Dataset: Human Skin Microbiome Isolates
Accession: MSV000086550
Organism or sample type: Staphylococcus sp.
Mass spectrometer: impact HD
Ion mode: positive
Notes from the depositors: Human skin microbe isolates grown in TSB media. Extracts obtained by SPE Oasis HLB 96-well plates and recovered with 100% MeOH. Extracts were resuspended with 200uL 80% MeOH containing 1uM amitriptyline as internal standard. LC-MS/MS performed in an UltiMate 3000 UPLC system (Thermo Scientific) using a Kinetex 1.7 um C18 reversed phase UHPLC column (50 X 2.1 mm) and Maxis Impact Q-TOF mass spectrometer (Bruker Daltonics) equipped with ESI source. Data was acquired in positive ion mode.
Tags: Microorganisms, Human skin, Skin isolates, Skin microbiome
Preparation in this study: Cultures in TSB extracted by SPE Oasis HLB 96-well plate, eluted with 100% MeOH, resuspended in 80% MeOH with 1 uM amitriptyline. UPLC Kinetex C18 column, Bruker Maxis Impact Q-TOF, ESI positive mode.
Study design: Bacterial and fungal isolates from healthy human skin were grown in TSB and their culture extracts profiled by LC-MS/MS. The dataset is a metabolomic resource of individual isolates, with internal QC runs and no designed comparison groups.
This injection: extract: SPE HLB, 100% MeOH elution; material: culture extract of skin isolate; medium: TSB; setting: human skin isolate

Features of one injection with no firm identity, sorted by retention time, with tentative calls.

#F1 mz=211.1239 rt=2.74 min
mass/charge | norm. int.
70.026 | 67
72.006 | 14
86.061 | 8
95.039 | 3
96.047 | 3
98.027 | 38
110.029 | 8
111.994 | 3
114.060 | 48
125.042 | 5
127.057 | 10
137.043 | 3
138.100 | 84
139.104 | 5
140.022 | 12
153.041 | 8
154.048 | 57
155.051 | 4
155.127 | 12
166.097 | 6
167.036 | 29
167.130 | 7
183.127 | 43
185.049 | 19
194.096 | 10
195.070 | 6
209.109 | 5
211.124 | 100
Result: Precursor loses NH3 to 194.096.

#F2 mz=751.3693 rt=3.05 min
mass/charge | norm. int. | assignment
70.027 | 8 | 
120.051 | 5 | 
136.048 | 16 | 
166.062 | 25 | C7H8N3O2+
169.110 | 22 | 
181.075 | 7 | 
197.108 | 26 | C13H13N2+
209.072 | 14 | 
233.111 | 32 | 
261.108 | 51 | C10H17N2O6+
262.111 | 9 | 
263.124 | 80 | C10H19N2O6+
264.127 | 14 | 
326.160 | 58 | 
327.163 | 10 | 
342.171 | 13 | C21H20N5+
343.183 | 5 | C11H27N4O8+
360.182 | 29 | C21H22N5O+
361.186 | 7 | 
374.163 | 11 | C23H22N2O3+•
392.174 | 13 | 
461.235 | 20 | C18H33N6O8+
462.238 | 6 | 
489.231 | 100 | C19H33N6O9+
490.234 | 30 | 
491.237 | 5 | 
588.302 | 11 | C29H42N5O8+
751.369 | 85 | precursor
Result: Best ion formula, uncertain: C38H51N6O10+. The call may need more than this one scan.
Possible structures for C38H50N6O10 [M+H]+ (probability): CC(C)C(NC(=O)C1CCCN1C(=O)C(N)Cc1ccc(O)cc1)C(=O)NC(CCC(=O)O)C(=O)N1CCCC1C(=O)NC(Cc1ccccc1)C(=O)O, p=0.35 | something else, p=0.65

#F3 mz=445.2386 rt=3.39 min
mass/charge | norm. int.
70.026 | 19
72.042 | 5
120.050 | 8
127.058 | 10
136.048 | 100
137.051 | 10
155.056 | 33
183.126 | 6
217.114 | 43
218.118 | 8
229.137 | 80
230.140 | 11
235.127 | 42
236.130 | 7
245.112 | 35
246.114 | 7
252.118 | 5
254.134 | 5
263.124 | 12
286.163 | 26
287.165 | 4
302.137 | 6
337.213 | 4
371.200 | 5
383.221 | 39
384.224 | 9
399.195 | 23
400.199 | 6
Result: Reads as magnesium adduct ion (MgC17H38N2O8Na+).

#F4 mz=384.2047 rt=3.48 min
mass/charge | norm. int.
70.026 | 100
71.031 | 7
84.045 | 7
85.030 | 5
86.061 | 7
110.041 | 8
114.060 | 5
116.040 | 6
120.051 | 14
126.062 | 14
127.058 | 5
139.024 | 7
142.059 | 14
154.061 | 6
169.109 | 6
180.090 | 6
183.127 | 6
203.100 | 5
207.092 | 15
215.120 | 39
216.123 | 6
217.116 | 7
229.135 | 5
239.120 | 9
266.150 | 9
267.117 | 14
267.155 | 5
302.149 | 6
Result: By mass alone: 169.109 C7H13N4O+, 154.061 C6H8N3O2+.

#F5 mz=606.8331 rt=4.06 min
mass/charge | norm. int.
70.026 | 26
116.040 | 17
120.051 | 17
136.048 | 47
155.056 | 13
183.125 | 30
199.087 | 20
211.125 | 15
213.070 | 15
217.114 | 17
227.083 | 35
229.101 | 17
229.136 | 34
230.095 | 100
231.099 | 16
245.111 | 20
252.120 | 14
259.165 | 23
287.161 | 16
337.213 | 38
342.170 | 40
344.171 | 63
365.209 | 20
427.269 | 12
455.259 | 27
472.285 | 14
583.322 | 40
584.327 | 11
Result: No annotation.

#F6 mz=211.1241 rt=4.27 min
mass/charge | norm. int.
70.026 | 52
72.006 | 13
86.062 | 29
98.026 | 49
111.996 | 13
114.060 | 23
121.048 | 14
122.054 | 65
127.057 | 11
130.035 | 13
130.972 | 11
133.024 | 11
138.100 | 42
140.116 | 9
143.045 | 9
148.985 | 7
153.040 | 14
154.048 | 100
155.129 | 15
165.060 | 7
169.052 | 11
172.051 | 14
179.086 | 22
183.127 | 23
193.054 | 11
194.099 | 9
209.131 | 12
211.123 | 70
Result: Unknown.

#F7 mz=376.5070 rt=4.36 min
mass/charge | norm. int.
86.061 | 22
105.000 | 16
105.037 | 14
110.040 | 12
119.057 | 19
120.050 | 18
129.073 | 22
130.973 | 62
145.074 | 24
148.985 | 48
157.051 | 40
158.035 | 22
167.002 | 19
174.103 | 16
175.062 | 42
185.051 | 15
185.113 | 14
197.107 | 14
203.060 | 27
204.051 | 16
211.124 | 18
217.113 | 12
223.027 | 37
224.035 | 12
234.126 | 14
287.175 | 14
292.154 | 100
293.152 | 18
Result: Likely inorganic or metal-containing ion. This scan alone may not settle the call.

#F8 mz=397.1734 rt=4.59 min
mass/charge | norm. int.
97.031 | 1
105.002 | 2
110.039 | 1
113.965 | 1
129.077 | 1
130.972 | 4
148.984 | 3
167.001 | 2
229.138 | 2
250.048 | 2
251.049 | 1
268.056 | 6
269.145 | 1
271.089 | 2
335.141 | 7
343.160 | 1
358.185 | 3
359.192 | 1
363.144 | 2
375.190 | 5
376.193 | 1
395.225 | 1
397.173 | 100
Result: Best ion formula, uncertain: C20H26N2NaO5+. This scan alone may not settle the call.

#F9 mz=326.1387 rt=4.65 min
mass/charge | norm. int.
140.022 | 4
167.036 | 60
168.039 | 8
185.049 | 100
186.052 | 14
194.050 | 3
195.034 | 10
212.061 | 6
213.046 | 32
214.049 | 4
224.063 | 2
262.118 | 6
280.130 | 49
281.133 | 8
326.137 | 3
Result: Ion C19H20NO4+, likely [M+H]+ of C19H19NO4; structure open.

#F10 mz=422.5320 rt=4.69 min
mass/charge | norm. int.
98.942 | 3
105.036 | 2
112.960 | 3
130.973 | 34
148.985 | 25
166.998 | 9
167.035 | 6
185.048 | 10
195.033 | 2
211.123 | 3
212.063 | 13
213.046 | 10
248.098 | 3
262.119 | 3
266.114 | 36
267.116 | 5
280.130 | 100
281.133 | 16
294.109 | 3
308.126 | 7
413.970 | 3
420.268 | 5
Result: Likely inorganic or metal-containing ion. This scan alone may not settle the call.

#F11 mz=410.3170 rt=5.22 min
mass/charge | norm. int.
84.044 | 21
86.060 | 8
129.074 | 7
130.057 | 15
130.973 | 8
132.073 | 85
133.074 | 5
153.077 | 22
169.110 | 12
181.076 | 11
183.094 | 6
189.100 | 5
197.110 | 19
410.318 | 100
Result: By mass alone: 153.077 C6H9N4O+, 86.060 C4H8NO+, 84.044 C4H6NO+.

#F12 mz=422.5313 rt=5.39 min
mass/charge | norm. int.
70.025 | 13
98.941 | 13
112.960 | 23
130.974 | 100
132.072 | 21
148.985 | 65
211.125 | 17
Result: Likely inorganic or metal-containing ion.

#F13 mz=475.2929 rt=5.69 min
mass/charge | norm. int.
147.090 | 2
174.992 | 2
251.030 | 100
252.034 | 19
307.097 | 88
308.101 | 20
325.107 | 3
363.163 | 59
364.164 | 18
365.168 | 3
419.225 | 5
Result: Best ion formula, uncertain: C26H35N8O+. Another ion of the same compound would help confirm this. Some main peaks are unassigned, so the spectrum may be mixed.

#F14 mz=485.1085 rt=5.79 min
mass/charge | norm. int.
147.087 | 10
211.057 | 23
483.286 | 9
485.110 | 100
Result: Likely siloxane background ion. This scan alone may not settle the call.

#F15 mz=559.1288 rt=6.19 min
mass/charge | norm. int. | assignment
120.050 | 2 | 
209.011 | 2 | 
223.045 | 2 | C14H9NS+•
224.045 | 2 | 
225.041 | 3 | 
227.025 | 3 | 
263.124 | 6 | 
264.124 | 2 | 
284.996 | 3 | 
286.991 | 2 | 
300.048 | 1 | C19H10NOS+
301.048 | 3 | 
301.198 | 2 | 
303.009 | 2 | 
356.060 | 2 | 
357.060 | 5 | 
358.063 | 3 | 
360.183 | 7 | C21H22N5O+
361.180 | 2 | 
551.477 | 1 | 
556.308 | 2 | 
559.129 | 100 | precursor
Result: Best ion formula, uncertain: C26H25ClN6NaO3S+. This scan alone may not settle the call.
Possible structures for C26H25ClN6O3S [M+Na]+ (probability): N#CCCN(C1CCCC1)S(=O)(=O)c1ccc(Nc2ncc3c(n2)-c2ccc(Cl)cc2NC(=O)C3)cc1, p=0.08 | [C-]#[N+]CCN(C1CCCC1)S(=O)(=O)c1ccc(Nc2ncc3c(n2)-c2ccc(Cl)cc2NC(=O)C3)cc1, p=0.03 | something else, p=0.89
